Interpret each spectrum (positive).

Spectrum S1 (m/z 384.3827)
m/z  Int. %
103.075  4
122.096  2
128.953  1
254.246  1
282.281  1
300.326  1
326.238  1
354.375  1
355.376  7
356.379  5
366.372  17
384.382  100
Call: Ion formula probably C24H50NO2+. It comes off at 1713 s.
Possible structures for C24H49NO2 [M+H]+ (probability): NAE 22:0, CCCCCCCCCCCCCCCCCCCCCC(=O)NCCO (0.07); CCCCCCNC(=O)CCCCCCCCCCC(O)CCCCCC (in silico) (0.06); none of these (0.87)
Peak formulas, by exact mass: 103.075 C5H11O2+; 122.096 C8H12N+; 300.326 C19H42NO+ loss of C5H8O; 366.372 C24H48NO+ loss of H2O; 384.382 precursor

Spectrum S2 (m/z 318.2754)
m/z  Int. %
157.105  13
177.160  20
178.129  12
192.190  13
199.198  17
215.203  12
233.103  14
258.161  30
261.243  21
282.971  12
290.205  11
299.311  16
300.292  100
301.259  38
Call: Ion formula probably C19H37NNaO+. This ion alone may not settle the call. Much of the strong signal is not assigned to this ion. It comes off at 1693 s.

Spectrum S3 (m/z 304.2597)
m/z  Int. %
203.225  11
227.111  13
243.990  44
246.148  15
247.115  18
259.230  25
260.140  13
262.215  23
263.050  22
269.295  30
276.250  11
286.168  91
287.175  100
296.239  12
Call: Composition C18H35NNaO+; not identified further. This ion alone may not settle the call. Much of the strong signal is not assigned to this ion. It comes off at 1711 s.

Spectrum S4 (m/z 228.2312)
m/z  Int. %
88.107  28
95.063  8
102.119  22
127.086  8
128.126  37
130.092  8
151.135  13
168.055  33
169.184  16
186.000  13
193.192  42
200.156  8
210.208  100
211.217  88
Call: No confident match or formula. It comes off at 1719 s.

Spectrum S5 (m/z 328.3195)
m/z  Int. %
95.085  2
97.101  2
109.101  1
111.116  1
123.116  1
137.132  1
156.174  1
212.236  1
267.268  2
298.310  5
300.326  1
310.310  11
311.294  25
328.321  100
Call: Tentatively NAE 18:0, CCCCCCCCCCCCCCCCCC(=O)NCCO or a related isomer (C20H41NO2, [M+H]+). It comes off at 1673 s.
Possible structures for C20H41NO2 [M+H]+ (probability): NAE 18:0, CCCCCCCCCCCCCCCCCC(=O)NCCO (0.70); none of these (0.30)
Peak formulas, by exact mass: 95.085 C7H11+; 97.101 C7H13+; 109.101 C8H13+; 156.174 C10H22N+ loss of C10H20O2; 267.268 C18H35O+ loss of C2H7NO; 298.310 C19H40NO+ loss of CH2O; 300.326 C19H42NO+ loss of CO; 310.310 C20H40NO+ loss of H2O; 311.294 C20H39O2+ loss of NH3; 328.321 precursor

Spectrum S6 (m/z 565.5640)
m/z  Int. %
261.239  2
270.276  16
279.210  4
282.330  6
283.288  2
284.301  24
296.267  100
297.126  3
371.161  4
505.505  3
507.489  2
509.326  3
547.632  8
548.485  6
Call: Composition C36H73N2O2+; not identified further. This scan alone may not settle the call. Much of the strong signal is not assigned to this ion. It comes off at 1673 s.

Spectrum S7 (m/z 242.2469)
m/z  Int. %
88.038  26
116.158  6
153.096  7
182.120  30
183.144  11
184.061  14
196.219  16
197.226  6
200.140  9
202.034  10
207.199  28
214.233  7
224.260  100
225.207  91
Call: Ion formula probably C15H32NO+. This scan alone may not settle the call. Much of the strong signal is not assigned to this ion. It comes off at 1686 s.

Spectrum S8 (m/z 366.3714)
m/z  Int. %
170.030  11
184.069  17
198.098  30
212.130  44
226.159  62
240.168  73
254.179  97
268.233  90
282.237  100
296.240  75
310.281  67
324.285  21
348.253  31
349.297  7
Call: Composition C24H48NO+; not identified further. This scan alone may not settle the call. Much of the strong signal is not assigned to this ion. It comes off at 1706 s.

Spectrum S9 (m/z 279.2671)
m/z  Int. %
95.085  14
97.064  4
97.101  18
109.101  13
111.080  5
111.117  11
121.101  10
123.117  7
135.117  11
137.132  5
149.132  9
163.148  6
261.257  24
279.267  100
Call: Tentatively the lipid FA 19:1 (C19H36O2, [M+H-H2O]+). It comes off at 1697 s.
Peak formulas, by exact mass: 95.085 C7H11+ loss of C12H24O; 97.064 C6H9O+ loss of C13H26; 97.101 C7H13+ loss of C12H22O; 109.101 C8H13+ loss of C11H22O; 111.080 C7H11O+ loss of C12H24; 111.117 C8H15+ loss of C11H20O; 121.101 C9H13+ loss of C10H22O; 123.117 C9H15+ loss of C10H20O; 135.117 C10H15+ loss of C9H20O; 137.132 C10H17+ loss of C9H18O; 149.132 C11H17+ loss of C8H18O; 163.148 C12H19+ loss of C7H16O; 261.257 C19H33+ loss of H2O; 279.267 precursor

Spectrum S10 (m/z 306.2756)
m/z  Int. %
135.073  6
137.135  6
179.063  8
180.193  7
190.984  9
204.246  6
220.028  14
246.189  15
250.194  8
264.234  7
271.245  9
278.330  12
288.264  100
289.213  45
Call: Ion formula probably C18H37NNaO+. This ion alone may not settle the call. It comes off at 1682 s.
Peak formulas, by exact mass: 288.264 C18H35NNa+ loss of H2O

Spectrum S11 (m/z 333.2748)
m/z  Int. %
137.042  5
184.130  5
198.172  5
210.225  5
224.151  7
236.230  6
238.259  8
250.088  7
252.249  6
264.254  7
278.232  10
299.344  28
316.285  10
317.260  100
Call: Composition C20H38NaO2+; not identified further. This ion alone may not settle the call. Much of the strong signal is not assigned to this ion. It comes off at 1681 s.

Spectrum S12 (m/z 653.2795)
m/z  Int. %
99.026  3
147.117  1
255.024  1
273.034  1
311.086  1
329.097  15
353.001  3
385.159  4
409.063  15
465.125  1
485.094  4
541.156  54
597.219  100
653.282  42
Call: Candidate ion formulas, none certain: C29H49O14S+, score 0.32; C36H42N2NaO8+, score 0.20. Losses from the precursor: C4H8 to 597.219. It comes off at 1693 s.

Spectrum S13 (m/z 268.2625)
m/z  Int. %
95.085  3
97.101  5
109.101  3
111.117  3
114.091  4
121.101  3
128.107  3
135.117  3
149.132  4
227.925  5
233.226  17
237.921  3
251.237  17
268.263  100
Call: Tentatively the lipid FA 17:1 amide (C17H33NO, [M+H]+). It comes off at 1698 s.
Peak formulas, by exact mass: 95.085 C7H11+ loss of C10H23NO; 97.101 C7H13+ loss of C10H21NO; 109.101 C8H13+ loss of C9H21NO; 111.117 C8H15+ loss of C9H19NO; 114.091 C6H12NO+ loss of C11H22; 121.101 C9H13+ loss of C8H21NO; 128.107 C7H14NO+ loss of C10H20; 135.117 C10H15+ loss of C7H19NO; 233.226 C17H29+ loss of H2O + NH3; 251.237 C17H31O+ loss of NH3; 268.263 precursor

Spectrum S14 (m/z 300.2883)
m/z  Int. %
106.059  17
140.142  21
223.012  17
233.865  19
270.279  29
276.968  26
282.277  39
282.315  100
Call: Ion formula probably C18H38NO2+. It comes off at 1687 s.

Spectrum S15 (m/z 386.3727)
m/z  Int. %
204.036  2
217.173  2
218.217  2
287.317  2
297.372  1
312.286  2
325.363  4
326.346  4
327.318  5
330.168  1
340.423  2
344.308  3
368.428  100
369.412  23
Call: Ion formula probably C22H48N3O2+. This scan alone may not settle the call. Much of the strong signal is not assigned to this ion. It comes off at 1684 s.

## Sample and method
Source: Homo sapiens
MS platform: LTQ Orbitrap Velos
Sample: material: Calu-3 2B4 cells; treatment: icMERS-CoV infection; method: lipidomics, positive mode; time: 12 hours
Title: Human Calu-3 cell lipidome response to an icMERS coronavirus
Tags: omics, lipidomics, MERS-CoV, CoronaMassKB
